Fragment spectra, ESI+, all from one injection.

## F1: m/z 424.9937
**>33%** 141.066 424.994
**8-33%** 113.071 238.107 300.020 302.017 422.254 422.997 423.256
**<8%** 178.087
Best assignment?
Fragments with one fitting formula: 141.066 C6H9N2O2+, 113.071 C5H9N2O+. Eluted at 9.8 min.

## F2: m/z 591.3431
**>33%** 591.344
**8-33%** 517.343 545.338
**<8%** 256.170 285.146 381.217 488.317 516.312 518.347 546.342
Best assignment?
Neutral losses: CH2O2 to 545.338, C2H2O3 to 517.343, C2H5NO2 to 516.312. Eluted at 9.8 min.

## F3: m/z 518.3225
**>33%** 104.107 [C5H14NO+] 285.146 [C11H26O6P+] 518.322 [C24H50NNaO7P+ (precursor)]
**8-33%** 146.982 [C2H5NaO4P+] 286.150 287.162 [C11H28O6P+] 313.274 [C19H37O3+] 459.249 [C21H41NaO7P+ loss of C3H9N]
**<8%** 86.097 [C5H12N+] 515.320
Which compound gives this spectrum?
Tentatively the lipid LPC 16:0 (C24H50NO7P, [M+Na]+). (p = 0.68). Eluted at 9.9 min.

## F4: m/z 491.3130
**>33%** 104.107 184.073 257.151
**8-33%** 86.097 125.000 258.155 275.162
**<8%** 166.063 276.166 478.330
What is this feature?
Fragments with one fitting formula: 104.107 C5H14NO+, 86.097 C5H12N+. Eluted at 9.9 min.

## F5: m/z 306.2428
**>33%** 278.248 [C18H32NO+ loss of CO] 304.191 306.243 [C19H32NO2+ (precursor)]
**8-33%** 93.070 [C7H9+] 107.086 [C8H11+] 135.117 173.133 [C13H17+] 244.170 [C16H22NO+ loss of C3H10O] 279.251 304.228
What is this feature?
Best ion formula, uncertain: C19H32NO2+. (p = 0.67). Eluted at 10.1 min.

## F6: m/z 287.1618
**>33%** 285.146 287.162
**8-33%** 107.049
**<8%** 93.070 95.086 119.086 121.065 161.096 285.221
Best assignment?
Ion C16H24NaO3+, likely [M+Na]+ of C16H24O3; structure open. Eluted at 10.2 min.

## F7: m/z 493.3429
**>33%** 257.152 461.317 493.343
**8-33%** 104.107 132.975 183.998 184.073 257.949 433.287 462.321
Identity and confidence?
Neutral losses: CH4O to 461.317. Fragments with one fitting formula: 104.107 C5H14NO+. Eluted at 10.2 min.

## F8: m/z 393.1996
**>33%** 91.055 [C7H7+] 188.053 [C11H10NS+] 393.199 [C24H29N2OS+ (precursor)]
**8-33%** 105.070 [C8H9+] 189.056 205.079 [C11H13N2S+]
**<8%** 92.058 119.085 120.081 190.050
Best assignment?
Best ion formula, uncertain: C24H29N2OS+. (p = 0.68). Eluted at 10.3 min.

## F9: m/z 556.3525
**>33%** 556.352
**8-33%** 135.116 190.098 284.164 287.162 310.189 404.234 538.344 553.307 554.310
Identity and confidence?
Neutral losses: H2O to 538.344. Eluted at 10.7 min.

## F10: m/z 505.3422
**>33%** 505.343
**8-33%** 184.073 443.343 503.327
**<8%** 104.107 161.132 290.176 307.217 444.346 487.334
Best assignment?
Neutral losses: H2O to 487.334. Fragments with one fitting formula: 161.132 C12H17+, 104.107 C5H14NO+. Eluted at 10.8 min.

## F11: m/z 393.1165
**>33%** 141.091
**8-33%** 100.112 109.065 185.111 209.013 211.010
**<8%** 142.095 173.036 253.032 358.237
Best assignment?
Fragments with one fitting formula: 141.091 C8H13O2+, 109.065 C7H9O+, 100.112 C6H14N+. Eluted at 10.9 min.

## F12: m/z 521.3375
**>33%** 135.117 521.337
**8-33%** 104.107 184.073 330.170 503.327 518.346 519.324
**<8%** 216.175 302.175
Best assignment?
Neutral losses: H2O to 503.327. Fragments with one fitting formula: 104.107 C5H14NO+. Eluted at 10.9 min.

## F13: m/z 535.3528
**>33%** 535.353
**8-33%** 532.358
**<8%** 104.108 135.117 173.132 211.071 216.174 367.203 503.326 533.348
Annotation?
Best ion formula, uncertain: C31H49O7+. What was isolated is the M+2 isotope of that ion. Eluted at 10.9 min.

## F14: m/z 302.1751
**>33%** 242.154 [C16H20NO+ loss of C2H4O2] 302.175 [C18H24NO3+ (precursor)]
**8-33%** 243.157 300.232
**<8%** 148.077 199.136 214.123 [C14H16NO+ loss of C4H8O2] 244.168
Identity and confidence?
Ion C18H24NO3+, likely [M+H]+ of C18H23NO3; structure open. (p = 0.83). Eluted at 11.0 min.

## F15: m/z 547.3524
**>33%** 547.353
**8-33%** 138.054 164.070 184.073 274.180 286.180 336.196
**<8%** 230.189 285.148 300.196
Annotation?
Formula candidates: C34H47N2O4+ (82% of fragment height). Eluted at 11.0 min.

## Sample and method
Source: Dysidea (sponge)
Study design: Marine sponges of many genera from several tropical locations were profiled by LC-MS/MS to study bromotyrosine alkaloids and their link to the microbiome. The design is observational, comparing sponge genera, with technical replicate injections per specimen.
Extract: dichloromethane-methanol (1:1)
Method: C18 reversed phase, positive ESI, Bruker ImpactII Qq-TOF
Setting: Solomon Islands
Material: frozen sponge tissue
Project: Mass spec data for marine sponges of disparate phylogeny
